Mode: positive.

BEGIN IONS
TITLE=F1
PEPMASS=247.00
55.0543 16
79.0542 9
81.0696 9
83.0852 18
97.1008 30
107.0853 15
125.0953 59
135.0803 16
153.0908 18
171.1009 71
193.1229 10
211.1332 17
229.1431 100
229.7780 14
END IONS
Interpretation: Likely inorganic or metal-containing ion. This scan alone may not settle the call. Observed at 8.5 min.

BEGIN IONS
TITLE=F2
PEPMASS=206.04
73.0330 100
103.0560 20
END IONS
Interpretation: Likely inorganic or metal-containing ion. This scan alone may not settle the call. Observed at 8.1 min.

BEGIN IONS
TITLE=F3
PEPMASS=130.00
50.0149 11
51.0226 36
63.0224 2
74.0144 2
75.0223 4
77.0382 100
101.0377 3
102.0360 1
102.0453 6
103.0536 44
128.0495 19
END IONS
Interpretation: Likely inorganic or metal-containing ion. This scan alone may not settle the call. Observed at 8.5 min.

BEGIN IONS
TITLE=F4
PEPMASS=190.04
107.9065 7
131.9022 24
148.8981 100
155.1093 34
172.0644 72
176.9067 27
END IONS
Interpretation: Likely inorganic or metal-containing ion. This scan alone may not settle the call. Observed at 8.1 min.

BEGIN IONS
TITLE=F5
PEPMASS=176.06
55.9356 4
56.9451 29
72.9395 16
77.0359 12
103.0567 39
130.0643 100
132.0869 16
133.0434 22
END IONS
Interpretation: Likely inorganic or metal-containing ion. This scan alone may not settle the call. Observed at 8.4 min.

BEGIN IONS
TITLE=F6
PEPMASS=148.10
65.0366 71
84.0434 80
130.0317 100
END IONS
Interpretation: Likely inorganic or metal-containing ion. This scan alone may not settle the call. Observed at 8.6 min.

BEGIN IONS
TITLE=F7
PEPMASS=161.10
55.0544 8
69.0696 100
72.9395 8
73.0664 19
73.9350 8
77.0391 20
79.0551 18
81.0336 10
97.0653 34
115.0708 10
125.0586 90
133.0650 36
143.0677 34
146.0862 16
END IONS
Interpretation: Likely inorganic or metal-containing ion. This scan alone may not settle the call. Observed at 8.5 min.

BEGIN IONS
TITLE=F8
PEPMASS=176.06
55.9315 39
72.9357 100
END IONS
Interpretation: Likely inorganic or metal-containing ion. This scan alone may not settle the call. Observed at 8.2 min.

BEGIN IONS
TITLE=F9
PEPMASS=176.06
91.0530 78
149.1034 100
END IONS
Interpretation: Likely inorganic or metal-containing ion. This scan alone may not settle the call. Observed at 8.5 min.

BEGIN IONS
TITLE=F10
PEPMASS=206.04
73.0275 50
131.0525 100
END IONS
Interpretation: Likely inorganic or metal-containing ion. This scan alone may not settle the call. Observed at 8.3 min.

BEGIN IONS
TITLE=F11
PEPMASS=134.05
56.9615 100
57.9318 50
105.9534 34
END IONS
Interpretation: Likely inorganic or metal-containing ion. This scan alone may not settle the call. Observed at 8.5 min.

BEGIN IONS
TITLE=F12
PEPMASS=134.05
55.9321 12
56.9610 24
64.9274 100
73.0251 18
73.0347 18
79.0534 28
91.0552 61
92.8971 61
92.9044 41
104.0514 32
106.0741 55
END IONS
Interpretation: Likely inorganic or metal-containing ion. This scan alone may not settle the call. Observed at 8.1 min.

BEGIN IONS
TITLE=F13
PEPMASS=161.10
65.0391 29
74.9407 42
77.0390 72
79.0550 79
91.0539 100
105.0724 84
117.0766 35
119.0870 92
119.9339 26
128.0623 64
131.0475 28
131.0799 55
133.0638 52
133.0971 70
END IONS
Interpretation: Likely inorganic or metal-containing ion. This scan alone may not settle the call. Observed at 8.1 min.

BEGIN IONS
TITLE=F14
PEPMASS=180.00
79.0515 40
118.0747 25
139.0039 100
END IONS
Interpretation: Likely inorganic or metal-containing ion. This scan alone may not settle the call. Observed at 8.1 min.

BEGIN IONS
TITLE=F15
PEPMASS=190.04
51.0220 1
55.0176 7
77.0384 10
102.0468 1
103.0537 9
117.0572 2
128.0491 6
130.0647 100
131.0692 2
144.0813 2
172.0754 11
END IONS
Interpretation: Likely inorganic or metal-containing ion. This scan alone may not settle the call. Observed at 8.5 min.

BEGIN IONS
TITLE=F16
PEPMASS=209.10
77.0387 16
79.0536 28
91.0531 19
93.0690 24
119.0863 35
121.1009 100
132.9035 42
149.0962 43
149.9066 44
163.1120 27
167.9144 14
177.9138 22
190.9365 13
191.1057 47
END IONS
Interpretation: Likely inorganic or metal-containing ion. This scan alone may not settle the call. Observed at 8.3 min.

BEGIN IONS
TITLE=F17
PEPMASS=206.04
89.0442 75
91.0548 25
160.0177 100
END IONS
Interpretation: Likely inorganic or metal-containing ion. This scan alone may not settle the call. Observed at 8.2 min.

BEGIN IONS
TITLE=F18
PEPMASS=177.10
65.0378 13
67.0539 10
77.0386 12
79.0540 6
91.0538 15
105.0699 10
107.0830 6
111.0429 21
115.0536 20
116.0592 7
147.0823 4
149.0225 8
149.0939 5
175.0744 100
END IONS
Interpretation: Likely inorganic or metal-containing ion. This scan alone may not settle the call. Observed at 8.2 min.

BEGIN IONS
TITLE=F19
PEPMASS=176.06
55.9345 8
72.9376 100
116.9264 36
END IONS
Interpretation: Likely inorganic or metal-containing ion. This scan alone may not settle the call. Observed at 8.3 min.

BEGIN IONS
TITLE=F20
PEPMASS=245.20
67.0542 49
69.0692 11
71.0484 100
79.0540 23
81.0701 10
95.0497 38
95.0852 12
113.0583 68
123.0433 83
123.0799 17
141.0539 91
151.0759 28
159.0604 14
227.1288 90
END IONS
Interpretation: Likely inorganic or metal-containing ion. This scan alone may not settle the call. Observed at 8.1 min.

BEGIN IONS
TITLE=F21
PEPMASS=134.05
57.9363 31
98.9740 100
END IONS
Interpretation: Likely inorganic or metal-containing ion. This scan alone may not settle the call. Observed at 8.6 min.

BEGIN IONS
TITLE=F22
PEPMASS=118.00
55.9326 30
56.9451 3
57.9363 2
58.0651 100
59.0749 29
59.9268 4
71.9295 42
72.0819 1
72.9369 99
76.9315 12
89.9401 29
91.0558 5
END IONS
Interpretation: Likely inorganic or metal-containing ion. Observed at 8.4 min.

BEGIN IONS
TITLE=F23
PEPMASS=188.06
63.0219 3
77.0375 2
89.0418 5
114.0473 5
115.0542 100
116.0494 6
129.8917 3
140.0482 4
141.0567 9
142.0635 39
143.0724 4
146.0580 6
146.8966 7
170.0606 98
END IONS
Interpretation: Likely inorganic or metal-containing ion. This scan alone may not settle the call. Observed at 8.1 min.

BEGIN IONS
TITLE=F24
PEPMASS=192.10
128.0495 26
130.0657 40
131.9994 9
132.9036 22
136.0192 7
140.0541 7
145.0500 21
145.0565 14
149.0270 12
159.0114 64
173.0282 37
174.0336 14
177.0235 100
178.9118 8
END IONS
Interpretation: Likely inorganic or metal-containing ion. This scan alone may not settle the call. The spectrum may be mixed. Observed at 8.3 min.

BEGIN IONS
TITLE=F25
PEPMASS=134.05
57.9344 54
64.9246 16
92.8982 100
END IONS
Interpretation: Likely inorganic or metal-containing ion. Observed at 8.3 min.

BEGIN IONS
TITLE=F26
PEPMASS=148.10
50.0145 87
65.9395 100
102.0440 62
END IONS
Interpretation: Likely inorganic or metal-containing ion. This scan alone may not settle the call. Observed at 8.1 min.

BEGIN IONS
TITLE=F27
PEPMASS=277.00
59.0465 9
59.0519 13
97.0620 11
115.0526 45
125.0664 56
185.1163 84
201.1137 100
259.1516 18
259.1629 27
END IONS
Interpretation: Likely inorganic or metal-containing ion. This scan alone may not settle the call. Observed at 8.1 min.

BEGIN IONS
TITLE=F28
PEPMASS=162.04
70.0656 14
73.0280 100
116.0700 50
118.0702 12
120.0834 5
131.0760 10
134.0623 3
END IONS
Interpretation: Low-mass fragments fit 73.0280 C3H5O2+. Observed at 8.6 min.

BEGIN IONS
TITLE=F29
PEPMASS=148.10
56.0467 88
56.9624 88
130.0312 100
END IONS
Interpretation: Likely inorganic or metal-containing ion. This scan alone may not settle the call. Observed at 8.2 min.

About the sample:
Source: Mus musculus
Acquired on: ABI Sciex 5600 TripleTOF
Preparation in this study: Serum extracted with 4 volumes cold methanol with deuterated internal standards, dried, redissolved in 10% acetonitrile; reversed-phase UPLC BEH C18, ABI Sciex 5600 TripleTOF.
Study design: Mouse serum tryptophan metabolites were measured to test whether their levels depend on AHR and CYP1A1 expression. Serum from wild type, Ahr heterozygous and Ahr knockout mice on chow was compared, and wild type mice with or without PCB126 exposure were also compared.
Material: serum
Treatment: none (chow diet)
Genotype: wild type
Sample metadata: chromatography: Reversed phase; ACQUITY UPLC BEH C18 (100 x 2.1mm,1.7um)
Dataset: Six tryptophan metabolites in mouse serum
